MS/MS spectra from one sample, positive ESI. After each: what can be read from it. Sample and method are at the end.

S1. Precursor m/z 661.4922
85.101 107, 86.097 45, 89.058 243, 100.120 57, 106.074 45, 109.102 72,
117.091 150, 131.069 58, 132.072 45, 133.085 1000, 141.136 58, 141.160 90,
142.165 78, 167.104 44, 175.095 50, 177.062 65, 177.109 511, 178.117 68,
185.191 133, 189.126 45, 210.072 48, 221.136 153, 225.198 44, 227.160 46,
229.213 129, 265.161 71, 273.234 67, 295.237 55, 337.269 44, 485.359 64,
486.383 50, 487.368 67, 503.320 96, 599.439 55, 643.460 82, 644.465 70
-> Best ion formula, uncertain: C32H70NO12+. What was isolated is the M+1 isotope of that ion. Confidence 0.72. tR 6.6 min.

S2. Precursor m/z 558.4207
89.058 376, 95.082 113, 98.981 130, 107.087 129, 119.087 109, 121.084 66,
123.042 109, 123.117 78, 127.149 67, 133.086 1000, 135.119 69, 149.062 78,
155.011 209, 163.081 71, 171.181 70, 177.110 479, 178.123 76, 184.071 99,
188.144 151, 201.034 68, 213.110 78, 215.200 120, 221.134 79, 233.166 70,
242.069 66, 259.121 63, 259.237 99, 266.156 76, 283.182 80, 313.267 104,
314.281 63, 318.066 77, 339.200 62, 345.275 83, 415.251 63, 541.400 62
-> Composition C27H60NO10+; not identified further. This scan alone may not settle the call. tR 6.2 min.

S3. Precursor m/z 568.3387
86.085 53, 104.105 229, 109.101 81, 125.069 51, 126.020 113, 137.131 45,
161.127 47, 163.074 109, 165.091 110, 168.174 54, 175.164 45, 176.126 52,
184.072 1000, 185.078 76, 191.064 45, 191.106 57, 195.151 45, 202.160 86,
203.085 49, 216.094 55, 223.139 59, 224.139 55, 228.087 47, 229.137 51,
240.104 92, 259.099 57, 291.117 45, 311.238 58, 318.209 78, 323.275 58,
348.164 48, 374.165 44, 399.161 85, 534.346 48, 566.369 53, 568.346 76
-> Likely the lipid LPC 22:6 (C30H50NO7P, [M+H]+). Confidence 0.74. tR 6.5 min.
Peak assignments: 291.117 C23H15+; 203.085 C16H11+; 191.106 C12H15O2+; 184.072 C5H15NO4P+; 168.174 C11H22N+; 165.091 C10H13O2+; 163.074 C10H11O2+; 109.101 C8H13+

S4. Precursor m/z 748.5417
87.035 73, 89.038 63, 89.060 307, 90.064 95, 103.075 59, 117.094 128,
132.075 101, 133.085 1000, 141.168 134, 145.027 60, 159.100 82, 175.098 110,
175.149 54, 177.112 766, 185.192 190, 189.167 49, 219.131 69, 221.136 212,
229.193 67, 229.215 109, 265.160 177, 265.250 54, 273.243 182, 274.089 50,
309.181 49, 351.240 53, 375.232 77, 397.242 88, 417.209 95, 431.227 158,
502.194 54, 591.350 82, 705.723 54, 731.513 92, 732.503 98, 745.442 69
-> Best ion formula, uncertain: C36H78NO14+. Confidence 0.65. tR 6.5 min.
Candidates for C36H74O14 [M+NH4]+, with the chance of each: CCCCCCCCCCOCCOCCOCCOCCOCCOCCOCCOCCOCCOCCOCCOCCOCCO, p=22%; other, p=78%
Peak assignments: 731.513 C36H75O14+ loss of NH3; 397.242 C18H37O9+; 375.232 C26H31O2+; 229.215 C14H29O2+; 177.112 C8H17O4+; 175.149 C13H19+; 175.098 C11H13NO+•; 159.100 C8H15O3+; 145.027 C9H5O2+; 133.085 C6H13O3+; 103.075 C5H11O2+; 89.060 C4H9O2+; 89.038 C7H5+

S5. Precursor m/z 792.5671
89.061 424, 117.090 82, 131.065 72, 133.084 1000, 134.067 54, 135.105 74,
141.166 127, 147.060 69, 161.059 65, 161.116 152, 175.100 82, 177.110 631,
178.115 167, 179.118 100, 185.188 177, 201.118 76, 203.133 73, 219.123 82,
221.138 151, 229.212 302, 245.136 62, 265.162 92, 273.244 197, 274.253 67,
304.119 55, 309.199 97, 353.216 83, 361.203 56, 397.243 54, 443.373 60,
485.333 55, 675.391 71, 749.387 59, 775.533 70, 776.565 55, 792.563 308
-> Composition C38H82NO15+; not identified further. This scan alone may not settle the call. Much of the strong signal is not assigned to this ion. tR 6.5 min.

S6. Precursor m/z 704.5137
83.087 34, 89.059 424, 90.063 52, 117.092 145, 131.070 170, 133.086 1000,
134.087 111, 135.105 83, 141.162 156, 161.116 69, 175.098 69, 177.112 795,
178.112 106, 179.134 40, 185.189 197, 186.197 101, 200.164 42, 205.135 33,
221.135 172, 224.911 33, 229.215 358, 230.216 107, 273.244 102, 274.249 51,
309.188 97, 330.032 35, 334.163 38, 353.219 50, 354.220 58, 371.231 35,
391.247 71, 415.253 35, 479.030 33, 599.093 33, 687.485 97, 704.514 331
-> Tentatively CCCCCCCCCCOCCOCCOCCOCCOCCOCCOCCOCCOCCOCCOCCOCCO or a related isomer (C34H70O13, [M+NH4]+). Likely class: Organooxygen compounds. Confidence 0.52. tR 6.6 min.
Candidates for C34H70O13 [M+NH4]+, with the chance of each: CCCCCCCCCCOCCOCCOCCOCCOCCOCCOCCOCCOCCOCCOCCOCCO, p=52%; other, p=48%
Peak assignments: 704.514 C34H74NO13+ (precursor); 273.244 C19H31N+•; 229.215 C14H29O2+; 200.164 C11H22NO2+; 185.189 C12H25O+; 177.112 C8H17O4+; 133.086 C6H13O3+; 131.070 C6H11O3+; 89.059 C4H9O2+

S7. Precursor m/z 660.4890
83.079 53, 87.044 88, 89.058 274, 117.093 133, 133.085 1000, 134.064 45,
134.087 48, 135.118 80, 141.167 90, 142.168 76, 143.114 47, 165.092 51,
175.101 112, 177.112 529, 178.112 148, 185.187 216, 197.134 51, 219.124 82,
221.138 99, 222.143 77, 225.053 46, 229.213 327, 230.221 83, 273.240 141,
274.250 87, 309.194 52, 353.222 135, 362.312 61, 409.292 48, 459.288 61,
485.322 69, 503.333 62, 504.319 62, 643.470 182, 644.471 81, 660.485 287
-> Likely formula C32H66O12 ([M+NH4]+, ion C32H70NO12+). tR 6.6 min.

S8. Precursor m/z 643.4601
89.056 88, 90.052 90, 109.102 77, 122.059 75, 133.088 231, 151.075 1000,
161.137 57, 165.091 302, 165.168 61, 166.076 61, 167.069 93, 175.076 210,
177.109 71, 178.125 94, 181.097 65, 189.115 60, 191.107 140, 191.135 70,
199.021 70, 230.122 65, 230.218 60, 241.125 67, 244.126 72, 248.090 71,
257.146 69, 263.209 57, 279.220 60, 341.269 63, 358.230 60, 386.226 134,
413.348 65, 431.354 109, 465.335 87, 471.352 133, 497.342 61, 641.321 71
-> Best ion formula, uncertain: C32H67O12+. This ion alone may not settle the call. Confidence 0.59. tR 6.6 min.
Peak assignments: 341.269 C20H37O4+; 191.107 C12H15O2+; 175.076 C11H11O2+; 165.091 C10H13O2+; 151.075 C9H11O2+

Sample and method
Organism: Mus musculus
Mass spectrometer: maXis
Preparation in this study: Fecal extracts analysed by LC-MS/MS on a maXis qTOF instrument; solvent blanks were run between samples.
This injection: material: feces; treatment: antibiotics (ampicillin, vancomycin, neomycin, metronidazole) and bile acid gavage; time: 48 hours; method: maXis qTOF, LC-MS/MS
Dataset: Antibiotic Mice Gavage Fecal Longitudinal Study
